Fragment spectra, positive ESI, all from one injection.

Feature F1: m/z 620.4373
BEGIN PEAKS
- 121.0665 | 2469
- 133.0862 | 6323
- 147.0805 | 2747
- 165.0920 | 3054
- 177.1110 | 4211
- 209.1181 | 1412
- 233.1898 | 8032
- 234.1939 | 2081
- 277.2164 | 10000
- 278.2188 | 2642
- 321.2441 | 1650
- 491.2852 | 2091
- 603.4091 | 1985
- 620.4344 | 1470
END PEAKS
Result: Tentatively CCCCCCCCc1ccc(OCCOCCOCCOCCOCCOCCOCCOCCOCCO)cc1 or a related isomer (C32H58O10, [M+NH4]+). Class: Benzene and substituted derivatives. A better scan would help confirm this. Estimated probability 0.52. Eluted at 462 s.
Assigned peaks: 121.0665 C8H9O+; 147.0805 C10H11O+; 165.0920 C10H13O2+; 209.1181 C12H17O3+; 233.1898 C16H25O+; 277.2164 C18H29O2+; 321.2441 C20H33O3+; 491.2852 C24H43O10+; 603.4091 C32H59O10+ loss of NH3; 620.4344 precursor
Chance of each structure for C32H58O10 [M+NH4]+: Igepal CA, CC(C)(C)CC(C)(C)c1ccc(OCCOCCOCCOCCOCCOCCOCCOCCOCCO)cc1: 30%; CCCCCCCCc1ccc(OCCOCCOCCOCCOCCOCCOCCOCCOCCO)cc1: 12%; not listed: 58%

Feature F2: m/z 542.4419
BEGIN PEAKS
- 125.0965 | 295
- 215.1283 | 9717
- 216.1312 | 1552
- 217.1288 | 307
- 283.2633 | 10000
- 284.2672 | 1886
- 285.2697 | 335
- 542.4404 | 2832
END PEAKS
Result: Best ion formula, uncertain: C31H60NO6+. Estimated probability 0.67. Eluted at 500 s.
Assigned peaks: 215.1283 C11H19O4+; 283.2633 C18H35O2+; 542.4404 precursor
Chance of each structure for C31H60NO6 [M]+: CCCCCCCCCCCCCCCC(=O)OCC[N+](C)(C)CCOC(=O)CCCCCCCC(=O)O (in silico): 15%; not listed: 85%

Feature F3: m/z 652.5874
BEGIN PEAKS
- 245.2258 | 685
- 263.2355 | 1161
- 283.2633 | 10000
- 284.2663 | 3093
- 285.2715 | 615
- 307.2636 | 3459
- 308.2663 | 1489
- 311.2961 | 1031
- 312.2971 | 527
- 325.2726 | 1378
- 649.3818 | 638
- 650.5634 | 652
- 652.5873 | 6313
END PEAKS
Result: Likely formula C40H74O5 ([M+NH4]+, ion C40H78NO5+). Estimated probability 0.74. Eluted at 627 s.
Assigned peaks: 245.2258 C18H29+; 263.2355 C18H31O+; 283.2633 C18H35O2+; 307.2636 C20H35O2+; 311.2961 C20H39O2+; 325.2726 C20H37O3+; 652.5873 precursor
Chance of each structure for C40H74O5 [M+NH4]+: CCCCCC=CCC=CCCCCCCCC(=O)OCCOCCOC(=O)CCCCCCCCCCCCCCCCC (in silico): 16%; not listed: 84%

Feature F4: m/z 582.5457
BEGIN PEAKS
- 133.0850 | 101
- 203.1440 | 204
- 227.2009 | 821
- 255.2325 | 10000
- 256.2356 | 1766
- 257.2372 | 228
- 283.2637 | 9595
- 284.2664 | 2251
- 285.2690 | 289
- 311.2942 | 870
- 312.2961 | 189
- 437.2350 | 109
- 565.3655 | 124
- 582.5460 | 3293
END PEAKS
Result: Best ion formula, uncertain: C36H72NO4+. Class: Fatty Acyls. Estimated probability 0.82. Eluted at 674 s.
Assigned peaks: 227.2009 C14H27O2+; 255.2325 C16H31O2+; 283.2637 C18H35O2+; 311.2942 C20H39O2+; 582.5460 precursor

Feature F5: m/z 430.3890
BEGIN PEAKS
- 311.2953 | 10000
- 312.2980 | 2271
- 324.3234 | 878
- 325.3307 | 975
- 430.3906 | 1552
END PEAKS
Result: Tentatively bis(2-hydroxyethyl)-methyl-(2-octadecanoyloxyethyl)azanium, CCCCCCCCCCCCCCCCCC(=O)OCC[N+](C)(CCO)CCO or a related isomer (C25H52NO4, [M]+). Estimated probability 0.61. Eluted at 500 s.
Assigned peaks: 311.2953 C20H39O2+; 324.3234 C21H42NO+; 430.3906 precursor
Chance of each structure: bis(2-hydroxyethyl)-methyl-(2-octadecanoyloxyethyl)azanium, CCCCCCCCCCCCCCCCCC(=O)OCC[N+](C)(CCO)CCO as [M]+: 61%; 2-(2-prop-2-enoxyethoxy)ethyl octadecanoate, C=CCOCCOCCOC(=O)CCCCCCCCCCCCCCCCC as [M+NH4]+: 4%; 2-[2-[2-(methylamino)ethoxy]ethoxy]ethyl octadecanoate, CCCCCCCCCCCCCCCCCC(=O)OCCOCCOCCNC as [M+H]+: 3%; not listed: 32%

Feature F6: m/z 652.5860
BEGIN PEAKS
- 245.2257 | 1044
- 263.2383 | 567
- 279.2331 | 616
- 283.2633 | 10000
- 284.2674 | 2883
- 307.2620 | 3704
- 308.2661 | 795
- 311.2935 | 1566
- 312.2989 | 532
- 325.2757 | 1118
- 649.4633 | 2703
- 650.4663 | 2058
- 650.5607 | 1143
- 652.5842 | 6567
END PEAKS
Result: Likely formula C40H74O5 ([M+NH4]+, ion C40H78NO5+). Estimated probability 0.73. Eluted at 630 s.
Assigned peaks: 245.2257 C18H29+; 263.2383 C18H31O+; 279.2331 C18H31O2+; 283.2633 C18H35O2+; 307.2620 C20H35O2+; 311.2935 C20H39O2+; 325.2757 C20H37O3+; 652.5842 precursor
Chance of each structure for C40H74O5 [M+NH4]+: CCCCCC=CCC=CCCCCCCCC(=O)OCCOCCOC(=O)CCCCCCCCCCCCCCCCC (in silico): 16%; not listed: 84%

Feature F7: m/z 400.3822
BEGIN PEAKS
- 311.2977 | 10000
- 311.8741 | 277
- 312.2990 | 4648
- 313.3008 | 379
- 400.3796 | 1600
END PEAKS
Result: Tentatively 2-hydroxyethyl-dimethyl-(2-octadecanoyloxyethyl)azanium, CCCCCCCCCCCCCCCCCC(=O)OCC[N+](C)(C)CCO or a related isomer (C24H50NO3, [M]+). Estimated probability 0.59. Eluted at 507 s.
Assigned peaks: 311.2977 C20H39O2+ loss of C4H11NO; 400.3796 precursor
Chance of each structure for C24H50NO3 [M]+: 2-hydroxyethyl-dimethyl-(2-octadecanoyloxyethyl)azanium, CCCCCCCCCCCCCCCCCC(=O)OCC[N+](C)(C)CCO: 59%; not listed: 41%

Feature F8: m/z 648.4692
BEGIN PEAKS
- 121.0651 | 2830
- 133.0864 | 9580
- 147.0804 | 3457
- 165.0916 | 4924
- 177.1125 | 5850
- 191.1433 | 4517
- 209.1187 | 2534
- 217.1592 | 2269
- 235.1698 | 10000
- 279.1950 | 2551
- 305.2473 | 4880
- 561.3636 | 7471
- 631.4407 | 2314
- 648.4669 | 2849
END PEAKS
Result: Tentatively CCC(C)(C)c1ccc(OCCOCCOCCOCCOCCOCCOCCOCCOCCO)c(C(C)(C)CC)c1 (C34H62O10, [M+NH4]+). Class: Benzene and substituted derivatives. Estimated probability 0.69. Eluted at 510 s.
Assigned peaks: 121.0651 C8H9O+; 147.0804 C10H11O+; 165.0916 C10H13O2+; 191.1433 C13H19O+; 209.1187 C12H17O3+; 217.1592 C15H21O+; 235.1698 C15H23O2+; 279.1950 C17H27O3+; 305.2473 C20H33O2+; 561.3636 C29H53O10+ loss of C5H13N; 631.4407 C34H63O10+ loss of NH3; 648.4669 precursor
Chance of each structure for C34H62O10 [M+NH4]+: CCC(C)(C)c1ccc(OCCOCCOCCOCCOCCOCCOCCOCCOCCO)c(C(C)(C)CC)c1: 69%; not listed: 31%

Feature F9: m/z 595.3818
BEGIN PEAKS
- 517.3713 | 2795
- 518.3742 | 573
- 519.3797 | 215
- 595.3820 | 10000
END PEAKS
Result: Ion formula C31H56NaO9+; adduct and structure open. This ion alone may not settle the call. Eluted at 492 s.

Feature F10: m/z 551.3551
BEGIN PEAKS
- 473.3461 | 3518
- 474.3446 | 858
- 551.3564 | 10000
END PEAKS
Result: Best ion formula, uncertain: C29H52NaO8+. Estimated probability 0.62. Eluted at 492 s.
Chance of each structure for C29H52O8 [M+Na]+: CCCCCCC(C)(C)c1ccc(OCCOCCOCCOCCOCCOCCOCCO)cc1: 30%; CCC(C)(C)CC(C)(C)c1ccc(OCCOCCOCCOCCOCCOCCOCCO)cc1 (in silico): 4%; not listed: 66%

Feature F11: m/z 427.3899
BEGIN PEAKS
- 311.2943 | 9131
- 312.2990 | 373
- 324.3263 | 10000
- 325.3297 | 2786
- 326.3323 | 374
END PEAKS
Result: Tentatively carboxymethyl-dimethyl-[3-(octadecanoylamino)propyl]azanium, CCCCCCCCCCCCCCCCCC(=O)NCCC[N+](C)(C)CC(=O)[O-] or a related isomer (C25H50N2O3, [M+H]+). Estimated probability 0.53. Eluted at 499 s.
Assigned peaks: 311.2943 C20H39O2+; 324.3263 C21H42NO+
Chance of each structure for C25H50N2O3 [M+H]+: carboxymethyl-dimethyl-[3-(octadecanoylamino)propyl]azanium, CCCCCCCCCCCCCCCCCC(=O)NCCC[N+](C)(C)CC(=O)[O-]: 53%; not listed: 47%

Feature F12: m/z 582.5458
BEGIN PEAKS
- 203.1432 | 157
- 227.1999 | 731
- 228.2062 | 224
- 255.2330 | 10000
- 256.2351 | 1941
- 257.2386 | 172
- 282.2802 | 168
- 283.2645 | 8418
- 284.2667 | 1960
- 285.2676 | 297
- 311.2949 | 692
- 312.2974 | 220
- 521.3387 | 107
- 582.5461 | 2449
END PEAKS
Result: Best ion formula, uncertain: C36H72NO4+. Estimated probability 0.82. Eluted at 675 s.
Assigned peaks: 227.1999 C14H27O2+; 255.2330 C16H31O2+; 283.2645 C18H35O2+; 311.2949 C20H39O2+; 582.5461 precursor

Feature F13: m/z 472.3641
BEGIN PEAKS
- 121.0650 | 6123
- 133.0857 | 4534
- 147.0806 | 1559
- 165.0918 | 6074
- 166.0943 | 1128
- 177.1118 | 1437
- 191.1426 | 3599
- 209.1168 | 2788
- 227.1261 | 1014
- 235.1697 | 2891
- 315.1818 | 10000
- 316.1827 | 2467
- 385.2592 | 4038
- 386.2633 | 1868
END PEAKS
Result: Best ion formula, uncertain: C26H50NO6+. Estimated probability 0.51. Eluted at 518 s.
Assigned peaks: 121.0650 C8H9O+; 147.0806 C10H11O+; 165.0918 C10H13O2+; 191.1426 C13H19O+; 209.1168 C12H17O3+; 227.1261 C12H19O4+; 235.1697 C15H23O2+; 315.1818 C16H27O6+; 385.2592 C21H37O6+ loss of C5H13N

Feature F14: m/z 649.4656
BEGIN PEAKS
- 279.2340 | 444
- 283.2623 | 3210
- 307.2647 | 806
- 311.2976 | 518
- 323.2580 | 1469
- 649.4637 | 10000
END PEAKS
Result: Candidate ion formulas, none certain: C38H65O8+ (score 0.23, explains 100%). Eluted at 634 s.

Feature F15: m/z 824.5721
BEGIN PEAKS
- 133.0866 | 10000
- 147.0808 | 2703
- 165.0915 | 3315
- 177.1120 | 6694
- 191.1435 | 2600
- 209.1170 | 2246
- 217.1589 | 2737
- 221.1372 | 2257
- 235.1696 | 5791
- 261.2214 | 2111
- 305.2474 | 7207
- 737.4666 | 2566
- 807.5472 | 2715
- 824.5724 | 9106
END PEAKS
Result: Neutral losses: NH3 to 807.5472. Eluted at 503 s.

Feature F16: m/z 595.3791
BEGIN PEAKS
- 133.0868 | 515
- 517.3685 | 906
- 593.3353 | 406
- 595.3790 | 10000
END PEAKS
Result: Ion formula C31H56NaO9+; adduct and structure open. This ion alone may not settle the call. Eluted at 490 s.

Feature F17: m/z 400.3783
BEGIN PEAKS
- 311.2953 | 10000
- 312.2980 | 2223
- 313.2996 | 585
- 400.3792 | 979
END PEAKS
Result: Tentatively 2-hydroxyethyl-dimethyl-(2-octadecanoyloxyethyl)azanium, CCCCCCCCCCCCCCCCCC(=O)OCC[N+](C)(C)CCO or a related isomer (C24H50NO3, [M]+). Estimated probability 0.59. Eluted at 520 s.
Assigned peaks: 311.2953 C20H39O2+ loss of C4H11NO; 400.3792 precursor
Chance of each structure for C24H50NO3 [M]+: 2-hydroxyethyl-dimethyl-(2-octadecanoyloxyethyl)azanium, CCCCCCCCCCCCCCCCCC(=O)OCC[N+](C)(C)CCO: 59%; not listed: 41%

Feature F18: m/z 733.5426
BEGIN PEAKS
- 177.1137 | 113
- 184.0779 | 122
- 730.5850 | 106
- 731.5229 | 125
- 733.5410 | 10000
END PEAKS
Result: Ion formula C38H78NaO11+; adduct and structure open. This ion alone may not settle the call. Eluted at 668 s.

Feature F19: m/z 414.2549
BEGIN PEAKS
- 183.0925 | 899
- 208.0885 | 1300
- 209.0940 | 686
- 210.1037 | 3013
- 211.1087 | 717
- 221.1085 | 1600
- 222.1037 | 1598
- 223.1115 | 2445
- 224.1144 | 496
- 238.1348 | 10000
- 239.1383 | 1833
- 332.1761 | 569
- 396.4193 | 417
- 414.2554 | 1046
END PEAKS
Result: Tentatively CCN(CCOc1ccc(C2CCCCC2)cc1)c1ccc(C=C(C#N)C#N)c(C)c1 or a related isomer (C27H31N3O, [M+H]+). Estimated probability 0.51. Eluted at 600 s.
Assigned peaks: 183.0925 C12H11N2+; 210.1037 C13H12N3+; 221.1085 C15H13N2+; 222.1037 C14H12N3+; 223.1115 C16H15O+; 238.1348 C15H16N3+; 332.1761 C21H22N3O+ loss of C6H10; 414.2554 precursor
Chance of each structure for C27H31N3O [M+H]+: CCN(CCOc1ccc(C2CCCCC2)cc1)c1ccc(C=C(C#N)C#N)c(C)c1: 39%; CCN(CCOc1ccccc1C1CCCCC1)c1ccc(C=C(C#N)C#N)c(C)c1: 16%; not listed: 45%

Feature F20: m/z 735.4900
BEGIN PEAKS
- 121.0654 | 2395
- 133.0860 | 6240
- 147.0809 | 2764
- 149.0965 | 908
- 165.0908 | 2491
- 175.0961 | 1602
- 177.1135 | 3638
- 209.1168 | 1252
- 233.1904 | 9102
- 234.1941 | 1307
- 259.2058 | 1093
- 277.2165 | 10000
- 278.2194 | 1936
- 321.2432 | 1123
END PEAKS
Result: Tentatively CCCCCCCCc1ccc(OCCOCCOCCOCCOCCOCCOCCOCCOCCOCCOCCOCCO)cc1 or a related isomer (C38H70O13, [M+H]+). Estimated probability 0.51. Eluted at 459 s.
Assigned peaks: 121.0654 C8H9O+; 147.0809 C10H11O+; 149.0965 C10H13O+; 165.0908 C10H13O2+; 175.0961 C8H15O4+; 209.1168 C12H17O3+; 233.1904 C16H25O+; 259.2058 C18H27O+; 277.2165 C18H29O2+; 321.2432 C20H33O3+
Chance of each structure for C38H70O13 [M+H]+: CC(C)(C)CC(C)(C)c1ccc(OCCOCCOCCOCCOCCOCCOCCOCCOCCOCCOCCOCCO)cc1: 30%; CCCCCCCCc1ccc(OCCOCCOCCOCCOCCOCCOCCOCCOCCOCCOCCOCCO)cc1: 16%; not listed: 54%

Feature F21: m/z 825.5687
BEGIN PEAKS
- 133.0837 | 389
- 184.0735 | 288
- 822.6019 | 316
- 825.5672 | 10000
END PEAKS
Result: Best ion formula, uncertain: C45H82N2O9P+. Eluted at 625 s.

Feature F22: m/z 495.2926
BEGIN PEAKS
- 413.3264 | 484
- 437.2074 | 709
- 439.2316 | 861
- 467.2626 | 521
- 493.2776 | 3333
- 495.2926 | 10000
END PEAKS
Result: Neutral losses: C2H4 to 467.2626, C4H8 to 439.2316. Eluted at 557 s.

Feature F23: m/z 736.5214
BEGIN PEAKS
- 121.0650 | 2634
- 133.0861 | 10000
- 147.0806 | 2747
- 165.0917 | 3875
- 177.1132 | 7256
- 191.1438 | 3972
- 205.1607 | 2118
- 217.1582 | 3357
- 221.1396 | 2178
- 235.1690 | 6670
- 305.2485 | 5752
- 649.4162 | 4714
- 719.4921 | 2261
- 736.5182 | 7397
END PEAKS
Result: Neutral losses: NH3 to 719.4921. Candidate ion formulas, none certain: C38H74NO12+ (score 0.41, explains 100%); C44H70N3O6+ (score 0.13, explains 100%). Eluted at 507 s.

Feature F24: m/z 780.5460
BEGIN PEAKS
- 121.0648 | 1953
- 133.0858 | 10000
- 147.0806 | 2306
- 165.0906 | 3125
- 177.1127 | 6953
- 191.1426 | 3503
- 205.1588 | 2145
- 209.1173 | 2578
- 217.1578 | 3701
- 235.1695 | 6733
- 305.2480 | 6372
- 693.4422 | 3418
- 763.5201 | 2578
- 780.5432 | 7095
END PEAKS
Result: [M+NH4]+ of C40H74O13, probably CCC(C)(C)c1ccc(OCCOCCOCCOCCOCCOCCOCCOCCOCCOCCOCCOCCO)c(C(C)(C)CC)c1. Estimated probability 0.71. Eluted at 506 s.
Assigned peaks: 121.0648 C8H9O+; 147.0806 C10H11O+; 165.0906 C10H13O2+; 191.1426 C13H19O+; 205.1588 C14H21O+; 209.1173 C12H17O3+; 217.1578 C15H21O+; 235.1695 C15H23O2+; 305.2480 C20H33O2+; 693.4422 C35H65O13+ loss of C5H13N; 763.5201 C40H75O13+ loss of NH3; 780.5432 precursor
Chance of each structure for C40H74O13 [M+NH4]+: CCC(C)(C)c1ccc(OCCOCCOCCOCCOCCOCCOCCOCCOCCOCCOCCOCCO)c(C(C)(C)CC)c1: 71%; not listed: 29%

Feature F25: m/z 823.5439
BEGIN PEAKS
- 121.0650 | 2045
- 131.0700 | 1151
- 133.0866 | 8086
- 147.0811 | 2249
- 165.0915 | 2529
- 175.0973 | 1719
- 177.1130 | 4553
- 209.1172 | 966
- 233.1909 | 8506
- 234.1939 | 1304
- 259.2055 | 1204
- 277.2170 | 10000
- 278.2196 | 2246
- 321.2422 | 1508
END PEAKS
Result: Tentatively Triton X-100.14, CC(C)(C)CC(C)(C)c1ccc(OCCOCCOCCOCCOCCOCCOCCOCCOCCOCCOCCOCCOCCOCCO)cc1 or a related isomer (C42H78O15, [M+H]+). Estimated probability 0.50. Eluted at 456 s.
Assigned peaks: 121.0650 C8H9O+; 131.0700 C6H11O3+; 147.0811 C10H11O+; 165.0915 C10H13O2+; 175.0973 C8H15O4+; 209.1172 C12H17O3+; 233.1909 C16H25O+; 259.2055 C18H27O+; 277.2170 C18H29O2+; 321.2422 C20H33O3+
Chance of each structure for C42H78O15 [M+H]+: Triton X-100.14, CC(C)(C)CC(C)(C)c1ccc(OCCOCCOCCOCCOCCOCCOCCOCCOCCOCCOCCOCCOCCOCCO)cc1: 18%; CCCCCCCCc1ccc(OCCOCCOCCOCCOCCOCCOCCOCCOCCOCCOCCOCCOCCOCCO)cc1: 8%; not listed: 74%

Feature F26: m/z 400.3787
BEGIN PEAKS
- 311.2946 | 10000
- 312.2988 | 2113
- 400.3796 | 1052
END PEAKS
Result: Tentatively 2-hydroxyethyl-dimethyl-(2-octadecanoyloxyethyl)azanium, CCCCCCCCCCCCCCCCCC(=O)OCC[N+](C)(C)CCO or a related isomer (C24H50NO3, [M]+). Estimated probability 0.59. Eluted at 521 s.
Assigned peaks: 311.2946 C20H39O2+ loss of C4H11NO; 400.3796 precursor
Chance of each structure for C24H50NO3 [M]+: 2-hydroxyethyl-dimethyl-(2-octadecanoyloxyethyl)azanium, CCCCCCCCCCCCCCCCCC(=O)OCC[N+](C)(C)CCO: 59%; not listed: 41%

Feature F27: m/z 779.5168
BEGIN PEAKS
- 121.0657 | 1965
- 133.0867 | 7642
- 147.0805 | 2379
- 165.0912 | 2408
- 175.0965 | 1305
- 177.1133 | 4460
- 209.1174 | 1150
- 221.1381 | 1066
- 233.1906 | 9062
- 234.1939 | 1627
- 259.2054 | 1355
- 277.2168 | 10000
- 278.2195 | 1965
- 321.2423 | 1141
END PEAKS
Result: Best ion formula, uncertain: C40H75O14+. Estimated probability 0.74. Eluted at 457 s.
Assigned peaks: 121.0657 C8H9O+; 147.0805 C10H11O+; 165.0912 C10H13O2+; 175.0965 C8H15O4+; 209.1174 C12H17O3+; 221.1381 C10H21O5+; 233.1906 C16H25O+; 259.2054 C18H27O+; 277.2168 C18H29O2+; 321.2423 C20H33O3+

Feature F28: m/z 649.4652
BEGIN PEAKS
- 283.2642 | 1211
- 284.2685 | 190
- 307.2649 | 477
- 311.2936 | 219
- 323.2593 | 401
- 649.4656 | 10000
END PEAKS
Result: Candidate ion formulas, none certain: C38H65O8+ (score 0.17, explains 100%). Eluted at 632 s.

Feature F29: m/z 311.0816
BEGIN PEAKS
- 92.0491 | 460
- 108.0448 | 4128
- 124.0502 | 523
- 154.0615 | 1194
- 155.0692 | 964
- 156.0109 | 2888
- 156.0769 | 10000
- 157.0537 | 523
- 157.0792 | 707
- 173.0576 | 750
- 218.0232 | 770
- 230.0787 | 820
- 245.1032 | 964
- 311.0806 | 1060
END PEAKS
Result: [M+H]+ of C12H14N4O4S, probably Sulfadimethoxine, COc1cc(NS(=O)(=O)c2ccc(N)cc2)nc(OC)n1. Class: Benzene and substituted derivatives. Estimated probability 0.78. Eluted at 261 s.
Assigned peaks: 92.0491 C6H6N+; 108.0448 C6H6NO+; 124.0502 C5H6N3O+; 154.0615 C6H8N3O2+; 155.0692 C8H11O3+; 156.0109 C6H6NO2S+; 156.0769 C6H10N3O2+; 157.0537 C5H9N4S+; 218.0232 C6H8N3O4S+ loss of C6H7N; 245.1032 C12H13N4O2+ loss of H2O2S; 311.0806 precursor
Chance of each structure for C12H14N4O4S [M+H]+: Sulfadimethoxine, COc1cc(NS(=O)(=O)c2ccc(N)cc2)nc(OC)n1: 78%; sulphamoprine, COc1cc(OC)nc(NS(=O)(=O)c2ccc(N)cc2)n1: 9%; Sulfadoxine, COc1ncnc(NS(=O)(=O)c2ccc(N)cc2)c1OC: 5%; not listed: 8%

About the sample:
Species named by the depositors: Homo sapiens
Acquired on: maXis
Preparation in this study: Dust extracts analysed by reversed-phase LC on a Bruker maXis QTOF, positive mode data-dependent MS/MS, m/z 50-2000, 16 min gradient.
Material: child mattress dust
Health: no asthma
Dataset: Mattress Dust
Accession: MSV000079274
